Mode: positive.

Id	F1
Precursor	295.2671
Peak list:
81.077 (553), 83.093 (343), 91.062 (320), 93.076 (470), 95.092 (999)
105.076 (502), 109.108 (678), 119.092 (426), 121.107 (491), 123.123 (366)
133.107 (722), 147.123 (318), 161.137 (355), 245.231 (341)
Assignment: Tentative composition C19H35O2+. Much of the strong signal is not assigned to this ion. Elutes at 7.8 min.

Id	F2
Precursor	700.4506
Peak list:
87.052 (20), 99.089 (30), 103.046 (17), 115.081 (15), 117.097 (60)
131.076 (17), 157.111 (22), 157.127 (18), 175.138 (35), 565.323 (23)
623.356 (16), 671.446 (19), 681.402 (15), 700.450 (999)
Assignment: Not annotated. Elutes at 7.9 min.

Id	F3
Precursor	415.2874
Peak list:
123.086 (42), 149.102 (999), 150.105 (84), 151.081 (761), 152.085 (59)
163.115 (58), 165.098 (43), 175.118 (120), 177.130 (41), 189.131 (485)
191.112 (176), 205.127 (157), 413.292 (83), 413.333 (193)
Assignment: Tentative composition C24H40NaO4+. This ion alone may not settle the call. Much of the strong signal is not assigned to this ion. Elutes at 8.0 min.

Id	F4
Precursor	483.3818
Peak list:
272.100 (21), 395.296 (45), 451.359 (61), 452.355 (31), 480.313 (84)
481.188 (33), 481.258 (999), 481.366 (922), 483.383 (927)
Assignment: Tentative composition C30H52NaO3+. This scan alone may not settle the call. Elutes at 8.1 min.

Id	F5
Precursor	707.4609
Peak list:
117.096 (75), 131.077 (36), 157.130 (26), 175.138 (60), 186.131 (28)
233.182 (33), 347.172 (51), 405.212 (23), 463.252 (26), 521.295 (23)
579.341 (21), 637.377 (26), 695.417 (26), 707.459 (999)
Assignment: Tentative composition C34H68NaO13+. This scan alone may not settle the call. Elutes at 8.2 min.

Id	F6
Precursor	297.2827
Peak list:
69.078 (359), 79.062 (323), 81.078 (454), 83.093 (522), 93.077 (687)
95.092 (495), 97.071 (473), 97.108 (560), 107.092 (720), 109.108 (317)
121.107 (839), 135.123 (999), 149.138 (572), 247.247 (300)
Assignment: Ion formula C19H37O2+; adduct and structure open. This scan alone may not settle the call. Much of the strong signal is not assigned to this ion. Elutes at 8.2 min.

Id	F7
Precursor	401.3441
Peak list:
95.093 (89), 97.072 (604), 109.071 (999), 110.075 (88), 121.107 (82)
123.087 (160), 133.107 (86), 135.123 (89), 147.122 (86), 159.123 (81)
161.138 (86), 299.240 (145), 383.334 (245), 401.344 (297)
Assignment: Ion C27H45O2+, likely [M+H]+ of C27H44O2; structure open. Much of the strong signal is not assigned to this ion. Elutes at 8.2 min.

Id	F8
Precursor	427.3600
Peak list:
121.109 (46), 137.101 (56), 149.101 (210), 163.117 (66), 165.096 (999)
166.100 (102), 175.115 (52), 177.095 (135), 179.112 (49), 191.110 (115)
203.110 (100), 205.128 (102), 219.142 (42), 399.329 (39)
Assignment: Tentative composition C29H47O2+. This scan alone may not settle the call. Much of the strong signal is not assigned to this ion. Elutes at 8.3 min.

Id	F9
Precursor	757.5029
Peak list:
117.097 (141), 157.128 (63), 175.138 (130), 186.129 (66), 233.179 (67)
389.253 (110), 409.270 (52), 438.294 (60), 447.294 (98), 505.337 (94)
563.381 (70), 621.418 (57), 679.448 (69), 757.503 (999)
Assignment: Unassigned. Elutes at 9.0 min.

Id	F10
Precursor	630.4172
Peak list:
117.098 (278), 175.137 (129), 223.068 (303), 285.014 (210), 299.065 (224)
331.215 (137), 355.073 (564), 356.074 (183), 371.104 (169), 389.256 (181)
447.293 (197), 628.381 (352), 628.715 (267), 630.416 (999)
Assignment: Likely siloxane background ion. This scan alone may not settle the call. Confidence 0.93. Elutes at 9.1 min.

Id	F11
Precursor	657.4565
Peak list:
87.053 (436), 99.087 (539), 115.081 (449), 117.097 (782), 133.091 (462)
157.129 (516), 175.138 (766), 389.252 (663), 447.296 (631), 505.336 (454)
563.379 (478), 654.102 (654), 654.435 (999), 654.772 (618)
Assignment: Tentative composition C34H66NaO10+. The call may need more than this one scan. Much of the strong signal is not assigned to this ion. Elutes at 9.5 min.

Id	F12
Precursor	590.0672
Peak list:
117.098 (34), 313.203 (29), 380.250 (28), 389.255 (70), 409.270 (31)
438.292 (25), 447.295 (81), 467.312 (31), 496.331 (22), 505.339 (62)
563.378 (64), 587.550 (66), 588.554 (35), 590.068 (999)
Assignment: Likely inorganic or metal-containing ion. This scan alone may not settle the call. Confidence 0.77. Elutes at 10.0 min.

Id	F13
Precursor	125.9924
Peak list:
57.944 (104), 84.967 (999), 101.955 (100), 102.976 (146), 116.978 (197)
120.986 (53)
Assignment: Likely inorganic or metal-containing ion. Confidence 0.80. Elutes at 12.4 min.

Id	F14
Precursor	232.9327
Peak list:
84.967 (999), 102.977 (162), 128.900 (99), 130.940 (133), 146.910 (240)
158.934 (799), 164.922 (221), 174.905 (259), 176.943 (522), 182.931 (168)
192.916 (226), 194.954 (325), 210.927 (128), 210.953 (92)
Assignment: Likely inorganic or metal-containing ion. Confidence 0.80. Elutes at 12.5 min.

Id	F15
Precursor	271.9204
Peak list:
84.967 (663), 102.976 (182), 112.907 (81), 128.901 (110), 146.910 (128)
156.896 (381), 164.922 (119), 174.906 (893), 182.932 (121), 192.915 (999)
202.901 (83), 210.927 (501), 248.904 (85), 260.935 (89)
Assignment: Likely inorganic or metal-containing ion. Confidence 0.80. Elutes at 12.5 min.

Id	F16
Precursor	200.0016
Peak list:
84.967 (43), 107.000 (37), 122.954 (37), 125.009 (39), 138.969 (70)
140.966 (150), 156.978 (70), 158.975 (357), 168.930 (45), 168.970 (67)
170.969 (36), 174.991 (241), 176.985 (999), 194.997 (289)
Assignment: Likely inorganic or metal-containing ion. Confidence 0.80. Elutes at 12.5 min.

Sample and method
Sample origin: Mus musculus
Mass spectrometer: impact
Run details: method: LC-MS C18 positive ESI, maXis Impact; latitude and longitude as deposited: 32.84 N, 117.26 W; time: day 21 post-infection; health: Chagas disease (infected); extract: 50% methanol; infection phase: post; treatment: Trypanosoma cruzi infection (CL+Luc); material: feces
Tags: Chagas, fecal, Trypanosoma cruzi
